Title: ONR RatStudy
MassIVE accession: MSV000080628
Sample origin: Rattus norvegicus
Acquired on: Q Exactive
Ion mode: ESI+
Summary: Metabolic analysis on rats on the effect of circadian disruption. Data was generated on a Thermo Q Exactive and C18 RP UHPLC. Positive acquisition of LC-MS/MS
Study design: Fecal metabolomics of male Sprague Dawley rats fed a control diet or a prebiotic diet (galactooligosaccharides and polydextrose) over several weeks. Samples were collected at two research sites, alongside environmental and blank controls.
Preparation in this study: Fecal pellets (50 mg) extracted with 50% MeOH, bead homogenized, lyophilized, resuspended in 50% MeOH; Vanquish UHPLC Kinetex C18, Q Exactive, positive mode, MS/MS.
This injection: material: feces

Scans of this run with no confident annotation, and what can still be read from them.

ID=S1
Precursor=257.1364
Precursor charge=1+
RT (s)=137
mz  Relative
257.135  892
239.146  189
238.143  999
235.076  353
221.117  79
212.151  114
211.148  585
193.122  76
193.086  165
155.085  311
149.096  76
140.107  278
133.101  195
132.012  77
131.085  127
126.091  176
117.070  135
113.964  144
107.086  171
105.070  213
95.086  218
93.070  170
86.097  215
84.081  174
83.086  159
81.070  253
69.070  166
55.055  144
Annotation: Low-mass fragments fit 155.085 C12H11+, 133.101 C10H13+, 131.085 C10H11+, 117.070 C9H9+, 107.086 C8H11+, 105.070 C8H9+, 95.086 C7H11+, 93.070 C7H9+, 86.097 C5H12N+, 84.081 C5H10N+, 83.086 C6H11+, 81.070 C6H9+, 69.070 C5H9+, 55.055 C4H7+.

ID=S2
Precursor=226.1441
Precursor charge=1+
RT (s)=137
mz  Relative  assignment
226.144  53  C12H20NO3+ (precursor)
210.113  34
195.121  139
194.118  999  C11H16NO2+
191.107  46  C12H15O2+
179.106  22
168.102  21
167.126  26
166.123  184  C10H16NO+
163.112  24
161.096  25
152.107  88  C9H14NO+
138.128  136  C9H16N+
126.091  270  C7H12NO+
124.112  91  C8H14N+
124.076  27
121.101  29
119.086  20
98.060  74  C5H8NO+
97.101  70  C7H13+
93.070  20
86.097  35
84.081  23
83.086  117  C6H11+
81.070  23
69.070  28
55.055  99  C4H7+
Annotation: Ion C12H20NO3+, likely [M+H]+ of C12H19NO3; structure open. Estimated probability 0.87.

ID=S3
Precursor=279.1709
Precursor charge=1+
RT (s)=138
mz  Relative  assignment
279.173  101  C15H23N2O3+ (precursor)
257.018  54
173.129  66  C8H17N2O2+
173.081  57
169.159  107  C11H21O+
166.087  116  C9H12NO2+
159.065  48
151.148  173  C11H19+
150.027  62
149.023  650  C8H5O3+
141.055  54  C7H9O3+
120.081  538  C8H10N+
119.086  55  C9H11+
109.101  124  C8H13+
97.065  49  C6H9O+
95.086  282  C7H11+
87.044  143  C4H7O2+
86.097  999  C5H12N+
84.081  76  C5H10N+
83.086  56  C6H11+
81.070  214  C6H9+
71.050  111  C4H7O+
70.065  130  C4H8N+
69.070  51  C5H9+
69.034  311  C4H5O+
67.055  77  C5H7+
57.070  141  C4H9+
55.055  64  C4H7+
Annotation: Likely H-Leu-Phe-OH, CC(C)CC(N)C(=O)NC(Cc1ccccc1)C(=O)O or a close isomer (C15H22N2O3, [M+H]+). Estimated probability 0.79.
Chance of each structure for C15H22N2O3 [M+H]+: H-Leu-Phe-OH, CC(C)CC(N)C(=O)NC(Cc1ccccc1)C(=O)O 32%; H-Ile-Phe, CCC(C)C(N)C(=O)NC(Cc1ccccc1)C(=O)O 10%; H-Phe-Leu-OH, CC(C)CC(NC(=O)C(N)Cc1ccccc1)C(=O)O 4%; none of these 54%

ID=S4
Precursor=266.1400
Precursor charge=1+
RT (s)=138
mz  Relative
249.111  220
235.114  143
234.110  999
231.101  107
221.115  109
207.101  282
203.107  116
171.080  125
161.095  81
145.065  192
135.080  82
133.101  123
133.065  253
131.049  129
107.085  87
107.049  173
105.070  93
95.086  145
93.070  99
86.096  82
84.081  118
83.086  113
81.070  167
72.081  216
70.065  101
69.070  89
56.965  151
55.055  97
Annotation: Low-mass fragments fit 133.101 C10H13+, 107.085 C8H11+, 105.070 C8H9+, 95.086 C7H11+, 93.070 C7H9+, 86.096 C5H12N+, 84.081 C5H10N+, 83.086 C6H11+, 81.070 C6H9+, 72.081 C4H10N+, 70.065 C4H8N+, 69.070 C5H9+, 55.055 C4H7+.

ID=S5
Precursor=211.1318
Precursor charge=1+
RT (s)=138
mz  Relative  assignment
211.130  218
194.117  999
193.122  549  C12H17O2+
192.102  465
175.112  241  C12H15O+
166.123  301
164.107  285
157.101  206  C12H13+
147.117  252  C11H15+
133.101  226  C10H13+
126.091  603
124.076  253
119.086  182  C9H11+
111.081  140  C7H11O+
105.070  188  C8H9+
97.101  147  C7H13+
95.086  220  C7H11+
95.049  343  C6H7O+
93.070  142  C7H9+
91.054  189  C7H7+
83.086  720  C6H11+
83.049  244  C5H7O+
81.070  236  C6H9+
81.034  671  C5H5O+
79.054  146  C6H7+
69.070  135  C5H9+
67.055  178  C5H7+
55.055  337  C4H7+
Annotation: Ion C12H19O3+, likely [M+H]+ of C12H18O3; structure open. Estimated probability 0.77.
Chance of each structure for C12H18O3 [M+H]+: 2-furan-octanoic acid, O=C(O)CCCCCCCc1ccco1 47%; none of these 53%

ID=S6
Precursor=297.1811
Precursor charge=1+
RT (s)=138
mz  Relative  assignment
297.181  676  C15H25N2O4+ (precursor)
279.126  27
141.127  39
140.054  55
139.050  999  C6H7N2O2+
121.040  76  C6H5N2O+
99.080  29
95.085  29
81.070  58  C6H9+
71.086  41  C5H11+
71.049  31
69.070  23
Annotation: Ion formula probably C15H25N2O4+. Another ion of the same compound would help confirm this. Estimated probability 0.88.

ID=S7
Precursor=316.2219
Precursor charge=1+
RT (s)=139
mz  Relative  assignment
298.164  41
245.185  33
208.133  33
203.139  42  C9H19N2O3+
186.132  30
185.129  368  C9H17N2O2+
158.137  71
157.134  895  C8H17N2O+
156.138  34
149.096  37
149.060  48  C9H9O2+
148.076  35
145.101  35
132.102  115  C6H14NO2+
132.077  30
131.090  59
130.086  881  C6H12NO2+
126.091  33
112.076  285  C6H10NO+
107.086  36
101.060  57  C5H9O2+
95.086  35
87.100  53
86.097  999  C5H12N+
84.081  198  C5H10N+
81.070  37
70.065  39
55.055  28
Annotation: Ion C15H30N3O4+, likely [M+H]+ of C15H29N3O4; structure open. A better scan would help confirm this. Estimated probability 0.80.
Chance of each structure for C15H29N3O4 [M+H]+: Ala-Ile-Ile, CCC(C)C(NC(=O)C(NC(=O)C(C)N)C(C)CC)C(=O)O 6%; Ala-Ile-Leu, CCC(C)C(NC(=O)C(C)N)C(=O)NC(CC(C)C)C(=O)O 4%; Ala-Leu-Ile, CCC(C)C(NC(=O)C(CC(C)C)NC(=O)C(C)N)C(=O)O 3%; none of these 87%

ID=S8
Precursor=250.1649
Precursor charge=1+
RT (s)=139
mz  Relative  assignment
233.117  429
215.109  341
213.148  825
205.122  330
195.138  921
187.112  464
177.127  297
174.093  424
167.143  480
165.139  281
161.096  999  C11H13O+
159.117  380
149.133  469
145.101  415
133.101  378  C10H13+
121.101  431
119.086  300  C9H11+
109.101  337  C8H13+
107.086  561  C8H11+
107.049  491  C7H7O+
97.065  445  C6H9O+
95.086  731  C7H11+
93.070  450  C7H9+
87.044  447  C4H7O2+
83.049  294  C5H7O+
81.070  636  C6H9+
67.055  356  C5H7+
59.050  290  C3H7O+
Annotation: Ion formula probably C11H24NO5+. Another ion of the same compound would help confirm this. Estimated probability 0.53.

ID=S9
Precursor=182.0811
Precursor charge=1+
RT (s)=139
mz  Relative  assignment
165.074  104
164.071  999  C9H10NO2+
159.969  127
159.044  32
147.117  23
141.959  126
137.096  30
137.079  61
137.060  67  C8H9O2+
136.076  685  C8H10NO+
135.081  26
131.974  174
123.117  23
123.081  26
121.101  46
119.086  21
113.964  512
107.086  21
105.034  39
95.086  23
93.070  46  C7H9+
91.054  21
90.948  34
81.070  33
72.937  58
Annotation: Ion C9H12NO3+, likely [M+H]+ of C9H11NO3; structure open. Estimated probability 0.89.

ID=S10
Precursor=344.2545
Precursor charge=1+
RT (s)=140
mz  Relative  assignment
281.154  46
245.186  46  C12H25N2O3+
238.040  52
213.160  232  C11H21N2O2+
211.112  46
204.063  224
199.180  117  C11H23N2O+
186.168  80
185.165  689  C10H21N2O+
164.071  42  C9H10NO2+
149.096  35
147.116  34
126.091  78  C7H12NO+
120.081  44  C8H10N+
116.071  39
107.086  46  C8H11+
95.086  35
93.070  42  C7H9+
91.054  37
87.100  52
86.097  999  C5H12N+
85.065  35
84.081  61  C5H10N+
83.086  46  C6H11+
81.070  64  C6H9+
72.081  372  C4H10N+
70.066  92  C4H8N+
55.055  41  C4H7+
Annotation: Tentatively Val-Leu-Ile, CCC(C)C(NC(=O)C(CC(C)C)NC(=O)C(N)C(C)C)C(=O)O or a related isomer (C17H33N3O4, [M+H]+). Likely class: Polypeptides. Estimated probability 0.51.
Chance of each structure for C17H33N3O4 [M+H]+: Val-Ile-Ile, CCC(C)C(NC(=O)C(NC(=O)C(N)C(C)C)C(C)CC)C(=O)O 6%; Val-Ile-Leu, CCC(C)C(NC(=O)C(N)C(C)C)C(=O)NC(CC(C)C)C(=O)O 4%; Val-Leu-Ile, CCC(C)C(NC(=O)C(CC(C)C)NC(=O)C(N)C(C)C)C(=O)O 3%; none of these 87%

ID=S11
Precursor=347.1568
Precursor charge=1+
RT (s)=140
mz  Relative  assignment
347.158  999  C16H24N2NaO5+ (precursor)
329.212  16
311.200  19
311.090  30
285.075  23
283.169  44
265.160  26
242.124  26
233.150  43
215.139  77
205.067  41
204.063  362  C9H11NNaO3+
187.144  70  C9H19N2O2+
180.102  18  C10H14NO2+
165.018  19  C8H5O4+
159.080  19  C11H11O+
148.073  39  C7H11NNaO+
145.101  16  C11H13+
142.123  37  C8H16NO+
132.102  18  C6H14NO2+
119.086  20  C9H11+
107.085  19  C8H11+
95.085  20  C7H11+
86.097  163  C5H12N+
84.081  17  C5H10N+
81.070  21  C6H9+
74.060  39  C3H8NO+
70.065  30  C4H8N+
Annotation: Ion formula probably C16H24N2NaO5+. Another ion of the same compound would help confirm this. Estimated probability 0.85.

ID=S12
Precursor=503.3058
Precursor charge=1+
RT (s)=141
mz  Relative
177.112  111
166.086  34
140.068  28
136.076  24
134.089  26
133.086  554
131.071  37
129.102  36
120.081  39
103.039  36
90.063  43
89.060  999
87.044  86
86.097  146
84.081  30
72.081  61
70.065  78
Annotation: Low-mass fragments fit 89.060 C4H9O2+, 87.044 C4H7O2+, 86.097 C5H12N+, 72.081 C4H10N+, 70.065 C4H8N+.

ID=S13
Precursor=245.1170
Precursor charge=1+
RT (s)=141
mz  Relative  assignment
245.117  424  C15H17O3+ (precursor)
230.094  99
227.129  27
225.142  34
216.121  65
200.164  135
200.076  34
199.112  42  C14H15O+
194.127  25
191.106  25
188.127  67
186.100  42
185.096  213  C13H13O+
182.154  133
173.092  131
172.088  999  C12H12O+•
163.112  46  C11H15O+
148.061  21
139.112  29
130.050  23
126.091  55
121.101  73
119.085  29
99.044  25
95.086  22
93.070  25
86.096  30
83.086  40  C6H11+
Annotation: Ion C15H17O3+, likely [M+H]+ of C15H16O3; structure open. Estimated probability 0.85.

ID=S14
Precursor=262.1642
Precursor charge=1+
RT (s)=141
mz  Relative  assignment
245.139  320  C12H21O5+
245.116  245
238.039  262
227.128  221  C12H19O4+
227.107  237
217.123  218
215.118  556
209.118  218  C12H17O3+
191.107  203  C12H15O2+
187.123  268
163.112  232  C11H15O+
149.096  247  C10H13O+
149.060  999  C9H9O2+
147.080  523  C10H11O+
145.101  241  C11H13+
133.065  433  C9H9O+
126.091  263  C7H12NO+
121.101  416
121.065  205  C8H9O+
120.081  731  C8H10N+
119.086  211  C9H11+
104.053  350
99.044  474  C5H7O2+
95.086  233  C7H11+
93.070  340  C7H9+
83.086  215  C6H11+
81.070  272  C6H9+
55.055  263  C4H7+
Annotation: Ion C12H24NO5+, likely [M+H]+ of C12H23NO5; structure open. A better scan would help confirm this. Estimated probability 0.77.

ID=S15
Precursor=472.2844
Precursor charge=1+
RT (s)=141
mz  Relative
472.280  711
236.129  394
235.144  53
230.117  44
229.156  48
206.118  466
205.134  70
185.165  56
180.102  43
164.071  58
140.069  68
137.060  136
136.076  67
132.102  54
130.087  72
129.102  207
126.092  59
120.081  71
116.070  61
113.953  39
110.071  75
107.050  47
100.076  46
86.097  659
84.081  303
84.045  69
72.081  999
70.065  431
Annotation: Low-mass fragments fit 120.081 C8H10N+, 116.070 C5H10NO2+, 86.097 C5H12N+, 84.081 C5H10N+, 84.045 C4H6NO+, 72.081 C4H10N+, 70.065 C4H8N+.

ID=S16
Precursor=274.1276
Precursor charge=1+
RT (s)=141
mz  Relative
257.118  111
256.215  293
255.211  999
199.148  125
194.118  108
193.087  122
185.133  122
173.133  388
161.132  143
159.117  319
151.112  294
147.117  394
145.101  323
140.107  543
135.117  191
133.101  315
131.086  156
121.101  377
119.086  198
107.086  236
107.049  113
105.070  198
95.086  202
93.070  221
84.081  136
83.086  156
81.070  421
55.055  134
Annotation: Low-mass fragments fit 173.133 C13H17+, 161.132 C12H17+, 159.117 C12H15+, 147.117 C11H15+, 145.101 C11H13+, 135.117 C10H15+, 133.101 C10H13+, 131.086 C10H11+, 119.086 C9H11+, 107.086 C8H11+, 105.070 C8H9+, 95.086 C7H11+, 93.070 C7H9+, 84.081 C5H10N+, 83.086 C6H11+, 81.070 C6H9+, 55.055 C4H7+.

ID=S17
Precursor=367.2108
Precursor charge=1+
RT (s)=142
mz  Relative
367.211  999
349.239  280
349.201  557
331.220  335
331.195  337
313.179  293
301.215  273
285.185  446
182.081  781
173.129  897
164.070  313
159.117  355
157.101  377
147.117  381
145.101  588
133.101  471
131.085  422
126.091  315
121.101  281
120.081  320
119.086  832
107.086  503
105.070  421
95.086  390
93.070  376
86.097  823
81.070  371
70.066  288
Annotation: Mass differences fit H2O to 349.201, 3 H2O to 313.179. Low-mass fragments fit 159.117 C12H15+, 157.101 C12H13+, 147.117 C11H15+, 145.101 C11H13+, 133.101 C10H13+, 131.085 C10H11+, 120.081 C8H10N+, 119.086 C9H11+, 107.086 C8H11+, 105.070 C8H9+, 95.086 C7H11+, 93.070 C7H9+, 86.097 C5H12N+, 81.070 C6H9+, 70.066 C4H8N+.

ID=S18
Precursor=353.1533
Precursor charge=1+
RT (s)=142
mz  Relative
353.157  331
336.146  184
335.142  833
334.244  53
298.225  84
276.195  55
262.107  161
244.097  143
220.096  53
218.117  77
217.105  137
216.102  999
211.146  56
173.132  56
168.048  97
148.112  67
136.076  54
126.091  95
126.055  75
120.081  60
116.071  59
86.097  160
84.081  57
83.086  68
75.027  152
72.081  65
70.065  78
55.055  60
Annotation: Mass differences fit H2O to 335.142. Candidate ion formulas, none certain: C17H25N2O4S+, score 0.51. If right, neutral C17H24N2O4S, [M+H]+. Under C17H25N2O4S+: main product ions: 335.142 C17H23N2O3S+, 262.107 C14H16NO4+, 244.097 C14H14NO3+, 220.096 C12H14NO3+, 218.117 C13H16NO2+, 216.102 C13H14NO2+, 173.132 C13H17+, 168.048 C8H10NOS+, 148.112 C10H14N+, 136.076 C8H10NO+, 126.091 C7H12NO+, 126.055 C6H8NO2+, 120.081 C8H10N+, 116.071 C5H10NO2+, 86.097 C5H12N+, 84.081 C5H10N+, 83.086 C6H11+, 75.027 C3H7S+, 72.081 C4H10N+, 70.065 C4H8N+, 55.055 C4H7+.

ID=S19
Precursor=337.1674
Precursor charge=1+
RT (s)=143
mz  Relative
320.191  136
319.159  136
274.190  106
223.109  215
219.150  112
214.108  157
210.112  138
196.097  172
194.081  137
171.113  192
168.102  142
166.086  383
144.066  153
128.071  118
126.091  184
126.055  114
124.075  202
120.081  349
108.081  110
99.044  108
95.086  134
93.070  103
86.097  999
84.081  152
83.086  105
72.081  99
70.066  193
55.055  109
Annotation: Mass differences fit H2O to 319.159. Low-mass fragments fit 120.081 C8H10N+, 108.081 C7H10N+, 95.086 C7H11+, 93.070 C7H9+, 86.097 C5H12N+, 84.081 C5H10N+, 83.086 C6H11+, 72.081 C4H10N+, 70.066 C4H8N+, 55.055 C4H7+. Candidate ion formulas, none certain: C17H26N2O3P+, score 0.13.
